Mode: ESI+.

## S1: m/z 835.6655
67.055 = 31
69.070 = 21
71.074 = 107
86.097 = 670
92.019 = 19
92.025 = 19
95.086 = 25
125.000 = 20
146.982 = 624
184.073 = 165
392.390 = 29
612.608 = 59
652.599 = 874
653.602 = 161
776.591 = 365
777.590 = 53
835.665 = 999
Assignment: The ion is C47H93N2NaO6P+. Class: Sphingolipids. Observed at 957 s.
Peak formulas, by exact mass: 86.097: C5H12N+ | 146.982: C2H5NaO4P+ | 777.590: C43H83N2NaO6P+ (loss of C4H10) | 835.665: precursor

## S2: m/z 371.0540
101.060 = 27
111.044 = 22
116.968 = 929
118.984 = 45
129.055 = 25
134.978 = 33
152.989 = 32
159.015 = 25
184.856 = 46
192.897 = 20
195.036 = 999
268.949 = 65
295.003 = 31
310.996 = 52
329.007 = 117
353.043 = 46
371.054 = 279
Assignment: Likely metal adduct ion. Observed at 959 s.

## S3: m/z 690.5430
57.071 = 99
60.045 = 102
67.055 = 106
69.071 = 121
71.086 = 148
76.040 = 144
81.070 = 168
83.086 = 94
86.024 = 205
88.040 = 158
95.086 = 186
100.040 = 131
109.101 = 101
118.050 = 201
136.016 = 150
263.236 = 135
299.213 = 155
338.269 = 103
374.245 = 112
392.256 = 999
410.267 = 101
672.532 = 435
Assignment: Fragments with one fitting formula: 118.050 C4H8NO3+, 109.101 C8H13+, 100.040 C4H6NO2+, 95.086 C7H11+, 88.040 C3H6NO2+, 86.024 C3H4NO2+, 83.086 C6H11+, 81.070 C6H9+, 76.040 C2H6NO2+, 71.086 C5H11+, 69.071 C5H9+, 67.055 C5H7+. No confident formula. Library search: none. Observed at 959 s.

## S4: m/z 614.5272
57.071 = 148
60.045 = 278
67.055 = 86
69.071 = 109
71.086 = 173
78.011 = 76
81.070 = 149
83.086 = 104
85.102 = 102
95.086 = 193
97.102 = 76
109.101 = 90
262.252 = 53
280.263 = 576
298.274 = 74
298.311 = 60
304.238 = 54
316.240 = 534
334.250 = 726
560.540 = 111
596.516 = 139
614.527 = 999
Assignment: Fragments with one fitting formula: 109.101 C8H13+, 97.102 C7H13+, 95.086 C7H11+, 85.102 C6H13+, 83.086 C6H11+, 81.070 C6H9+, 71.086 C5H11+, 69.071 C5H9+, 67.055 C5H7+. No confident formula. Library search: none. Observed at 960 s.

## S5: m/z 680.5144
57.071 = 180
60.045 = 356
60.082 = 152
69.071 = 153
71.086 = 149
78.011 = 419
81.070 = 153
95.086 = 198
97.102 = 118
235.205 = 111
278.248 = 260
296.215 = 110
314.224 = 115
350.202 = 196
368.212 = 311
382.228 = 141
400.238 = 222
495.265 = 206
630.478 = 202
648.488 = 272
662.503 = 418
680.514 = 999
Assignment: Fragments with one fitting formula: 97.102 C7H13+, 95.086 C7H11+, 81.070 C6H9+, 71.086 C5H11+, 69.071 C5H9+. No confident formula. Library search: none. Observed at 961 s.

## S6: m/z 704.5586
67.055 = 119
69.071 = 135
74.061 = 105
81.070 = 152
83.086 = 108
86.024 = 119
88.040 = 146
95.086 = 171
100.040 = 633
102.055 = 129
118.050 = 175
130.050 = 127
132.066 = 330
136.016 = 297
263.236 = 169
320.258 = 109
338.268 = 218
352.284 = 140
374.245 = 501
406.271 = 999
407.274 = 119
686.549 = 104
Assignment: Mass differences fit H2O to 686.549. Fragments with one fitting formula: 132.066 C5H10NO3+, 130.050 C5H8NO3+, 118.050 C4H8NO3+, 102.055 C4H8NO2+, 100.040 C4H6NO2+, 95.086 C7H11+, 88.040 C3H6NO2+, 86.024 C3H4NO2+, 83.086 C6H11+, 81.070 C6H9+, 74.061 C3H8NO+, 69.071 C5H9+, 67.055 C5H7+. No confident formula. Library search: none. Observed at 963 s.

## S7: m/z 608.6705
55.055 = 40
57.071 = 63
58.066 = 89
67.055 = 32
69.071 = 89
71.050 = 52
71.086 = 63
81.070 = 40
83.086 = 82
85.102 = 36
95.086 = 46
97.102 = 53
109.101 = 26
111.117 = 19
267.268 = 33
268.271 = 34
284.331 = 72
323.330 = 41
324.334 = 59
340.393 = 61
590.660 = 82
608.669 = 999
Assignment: C41H86NO+; most likely C41H85NO as [M+H]+. No structure assigned. Observed at 963 s.
Peak formulas, by exact mass: 55.055: C4H7+ | 57.071: C4H9+ | 58.066: C3H8N+ | 67.055: C5H7+ | 69.071: C5H9+ | 71.050: C4H7O+ | 71.086: C5H11+ | 81.070: C6H9+ | 83.086: C6H11+ | 85.102: C6H13+ | 95.086: C7H11+ | 97.102: C7H13+ | 109.101: C8H13+ | 111.117: C8H15+ | 590.660: C41H84N+ (loss of H2O) | 608.669: precursor

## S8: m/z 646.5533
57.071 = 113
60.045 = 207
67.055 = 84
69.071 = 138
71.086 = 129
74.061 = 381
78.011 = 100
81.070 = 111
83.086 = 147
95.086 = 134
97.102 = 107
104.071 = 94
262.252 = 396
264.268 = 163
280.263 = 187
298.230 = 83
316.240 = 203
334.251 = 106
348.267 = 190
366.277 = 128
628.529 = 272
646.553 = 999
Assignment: Fragments with one fitting formula: 104.071 C4H10NO2+, 97.102 C7H13+, 95.086 C7H11+, 83.086 C6H11+, 81.070 C6H9+, 74.061 C3H8NO+, 71.086 C5H11+, 69.071 C5H9+, 67.055 C5H7+. No confident formula. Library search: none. Observed at 965 s.

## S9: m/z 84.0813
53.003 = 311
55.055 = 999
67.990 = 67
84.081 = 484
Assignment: Tentative composition C5H10N+. Observed at 966 s.
Peak formulas, by exact mass: 55.055: C4H7+ (loss of CH3N) | 84.081: precursor

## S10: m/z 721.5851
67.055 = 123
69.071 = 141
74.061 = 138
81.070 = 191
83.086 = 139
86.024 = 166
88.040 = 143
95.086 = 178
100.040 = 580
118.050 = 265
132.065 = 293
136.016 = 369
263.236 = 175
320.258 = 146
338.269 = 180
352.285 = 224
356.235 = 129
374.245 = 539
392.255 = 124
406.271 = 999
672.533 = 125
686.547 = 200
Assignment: Fragments with one fitting formula: 132.065 C5H10NO3+, 118.050 C4H8NO3+, 100.040 C4H6NO2+, 95.086 C7H11+, 88.040 C3H6NO2+, 86.024 C3H4NO2+, 83.086 C6H11+, 81.070 C6H9+, 74.061 C3H8NO+, 69.071 C5H9+, 67.055 C5H7+. No confident formula. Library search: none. Observed at 966 s.

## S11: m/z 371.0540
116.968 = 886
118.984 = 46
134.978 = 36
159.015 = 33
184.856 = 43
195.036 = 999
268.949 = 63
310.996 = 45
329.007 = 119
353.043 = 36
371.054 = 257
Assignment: Likely metal adduct ion. Observed at 967 s.

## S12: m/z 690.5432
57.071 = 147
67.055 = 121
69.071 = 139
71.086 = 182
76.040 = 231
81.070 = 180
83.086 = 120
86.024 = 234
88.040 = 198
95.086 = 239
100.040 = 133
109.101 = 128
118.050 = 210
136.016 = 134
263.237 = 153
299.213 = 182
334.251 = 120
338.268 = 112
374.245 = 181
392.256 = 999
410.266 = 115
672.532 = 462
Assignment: Fragments with one fitting formula: 118.050 C4H8NO3+, 109.101 C8H13+, 100.040 C4H6NO2+, 95.086 C7H11+, 88.040 C3H6NO2+, 86.024 C3H4NO2+, 83.086 C6H11+, 81.070 C6H9+, 76.040 C2H6NO2+, 71.086 C5H11+, 69.071 C5H9+, 67.055 C5H7+. No confident formula. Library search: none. Observed at 968 s.

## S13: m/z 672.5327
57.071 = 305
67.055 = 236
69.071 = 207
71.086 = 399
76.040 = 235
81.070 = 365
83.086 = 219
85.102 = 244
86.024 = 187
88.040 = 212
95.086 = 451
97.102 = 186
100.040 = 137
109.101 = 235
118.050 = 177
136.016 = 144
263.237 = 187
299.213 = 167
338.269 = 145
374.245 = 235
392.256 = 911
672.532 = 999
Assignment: Fragments with one fitting formula: 118.050 C4H8NO3+, 109.101 C8H13+, 100.040 C4H6NO2+, 97.102 C7H13+, 95.086 C7H11+, 88.040 C3H6NO2+, 86.024 C3H4NO2+, 85.102 C6H13+, 83.086 C6H11+, 81.070 C6H9+, 76.040 C2H6NO2+, 71.086 C5H11+, 69.071 C5H9+, 67.055 C5H7+. No confident formula. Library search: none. Observed at 970 s.

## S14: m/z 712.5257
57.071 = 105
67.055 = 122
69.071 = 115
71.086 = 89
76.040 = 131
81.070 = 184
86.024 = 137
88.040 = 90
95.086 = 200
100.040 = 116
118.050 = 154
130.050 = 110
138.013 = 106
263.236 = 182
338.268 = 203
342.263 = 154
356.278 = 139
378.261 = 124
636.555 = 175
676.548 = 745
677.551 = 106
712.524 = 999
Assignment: Fragments with one fitting formula: 130.050 C5H8NO3+, 118.050 C4H8NO3+, 100.040 C4H6NO2+, 95.086 C7H11+, 88.040 C3H6NO2+, 86.024 C3H4NO2+, 81.070 C6H9+, 76.040 C2H6NO2+, 71.086 C5H11+, 69.071 C5H9+, 67.055 C5H7+. No confident formula. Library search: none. Observed at 970 s.

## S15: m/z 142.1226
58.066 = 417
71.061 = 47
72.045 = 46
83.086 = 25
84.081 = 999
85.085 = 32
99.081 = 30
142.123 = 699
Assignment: C8H16NO+; most likely C8H15NO as [M+H]+. No structure assigned. Observed at 973 s.
Peak formulas, by exact mass: 58.066: C3H8N+ (loss of C5H8O) | 72.045: C3H6NO+ (loss of C5H10) | 84.081: C5H10N+ (loss of C3H6O) | 142.123: precursor

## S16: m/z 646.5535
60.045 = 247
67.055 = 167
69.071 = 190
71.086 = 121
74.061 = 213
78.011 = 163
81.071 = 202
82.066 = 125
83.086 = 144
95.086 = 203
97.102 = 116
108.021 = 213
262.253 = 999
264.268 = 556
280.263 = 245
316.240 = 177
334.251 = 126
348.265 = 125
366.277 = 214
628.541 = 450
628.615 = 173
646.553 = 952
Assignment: Fragments with one fitting formula: 97.102 C7H13+, 95.086 C7H11+, 83.086 C6H11+, 82.066 C5H8N+, 81.071 C6H9+, 74.061 C3H8NO+, 71.086 C5H11+. No confident formula. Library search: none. Observed at 973 s.

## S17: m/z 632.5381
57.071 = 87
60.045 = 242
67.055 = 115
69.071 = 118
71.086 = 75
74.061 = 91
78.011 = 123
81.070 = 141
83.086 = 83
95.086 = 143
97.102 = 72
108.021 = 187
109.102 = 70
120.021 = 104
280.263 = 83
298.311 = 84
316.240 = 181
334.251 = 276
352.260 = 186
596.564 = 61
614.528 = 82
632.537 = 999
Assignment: Mass differences fit HCl to 596.564. Fragments with one fitting formula: 109.102 C8H13+, 97.102 C7H13+, 95.086 C7H11+, 83.086 C6H11+, 81.070 C6H9+, 74.061 C3H8NO+, 71.086 C5H11+, 69.071 C5H9+, 67.055 C5H7+. No confident formula. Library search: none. Observed at 973 s.

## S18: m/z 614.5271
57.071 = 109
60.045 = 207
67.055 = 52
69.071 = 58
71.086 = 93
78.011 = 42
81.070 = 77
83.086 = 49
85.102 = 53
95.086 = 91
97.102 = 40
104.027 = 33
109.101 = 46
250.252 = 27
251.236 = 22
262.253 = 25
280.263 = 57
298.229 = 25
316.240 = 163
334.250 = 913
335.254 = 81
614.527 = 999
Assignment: Tentative composition C38H73KNO2+. This ion alone may not settle the call. Observed at 977 s.

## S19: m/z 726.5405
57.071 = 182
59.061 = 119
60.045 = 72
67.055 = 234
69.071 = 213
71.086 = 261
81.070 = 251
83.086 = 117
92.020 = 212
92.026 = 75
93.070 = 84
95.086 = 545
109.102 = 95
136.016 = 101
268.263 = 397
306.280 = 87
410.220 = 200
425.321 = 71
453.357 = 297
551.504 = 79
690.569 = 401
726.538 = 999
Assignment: Fragments with one fitting formula: 109.102 C8H13+, 95.086 C7H11+, 93.070 C7H9+, 83.086 C6H11+, 81.070 C6H9+, 71.086 C5H11+, 69.071 C5H9+, 67.055 C5H7+, 60.045 C2H6NO+. No confident formula. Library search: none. Observed at 978 s.

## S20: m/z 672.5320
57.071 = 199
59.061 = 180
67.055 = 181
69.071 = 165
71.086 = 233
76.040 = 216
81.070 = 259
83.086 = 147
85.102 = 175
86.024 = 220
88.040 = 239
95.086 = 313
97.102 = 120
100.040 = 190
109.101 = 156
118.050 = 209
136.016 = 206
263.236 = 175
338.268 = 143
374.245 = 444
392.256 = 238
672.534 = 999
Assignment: Fragments with one fitting formula: 118.050 C4H8NO3+, 109.101 C8H13+, 100.040 C4H6NO2+, 97.102 C7H13+, 95.086 C7H11+, 88.040 C3H6NO2+, 86.024 C3H4NO2+, 85.102 C6H13+, 83.086 C6H11+, 81.070 C6H9+, 76.040 C2H6NO2+, 71.086 C5H11+, 69.071 C5H9+, 67.055 C5H7+. No confident formula. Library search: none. Observed at 979 s.

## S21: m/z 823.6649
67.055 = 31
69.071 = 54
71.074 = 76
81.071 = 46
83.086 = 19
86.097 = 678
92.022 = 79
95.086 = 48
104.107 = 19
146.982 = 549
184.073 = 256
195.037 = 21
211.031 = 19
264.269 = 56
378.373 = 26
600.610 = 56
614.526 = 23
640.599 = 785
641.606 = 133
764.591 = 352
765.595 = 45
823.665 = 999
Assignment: The ion is C46H93N2NaO6P+. Class: Sphingolipids. Observed at 979 s.
Peak formulas, by exact mass: 67.055: C5H7+ | 69.071: C5H9+ | 81.071: C6H9+ | 86.097: C5H12N+ | 95.086: C7H11+ | 146.982: C2H5NaO4P+ | 264.269: C18H34N+ | 600.610: C41H78NO+ | 823.665: precursor

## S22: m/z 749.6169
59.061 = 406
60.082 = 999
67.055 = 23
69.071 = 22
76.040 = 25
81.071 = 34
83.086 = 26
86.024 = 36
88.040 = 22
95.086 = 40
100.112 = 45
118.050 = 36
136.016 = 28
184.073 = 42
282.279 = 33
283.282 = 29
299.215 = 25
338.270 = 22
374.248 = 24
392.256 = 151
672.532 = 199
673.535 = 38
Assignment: Tentative composition C41H86N2O7P+. This ion alone may not settle the call. Observed at 980 s.
Peak formulas, by exact mass: 59.061: C2H7N2+ | 60.082: C3H10N+ | 95.086: C7H11+ | 100.112: C6H14N+ | 184.073: C5H15NO4P+ | 672.532: C38H75NO6P+ (loss of C3H11NO)

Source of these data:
Source: Homo sapiens
MS platform: Q-Exactive MS
Study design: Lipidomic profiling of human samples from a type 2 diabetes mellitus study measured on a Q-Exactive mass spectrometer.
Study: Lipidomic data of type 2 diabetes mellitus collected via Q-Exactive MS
Keywords: metabolomics
Repository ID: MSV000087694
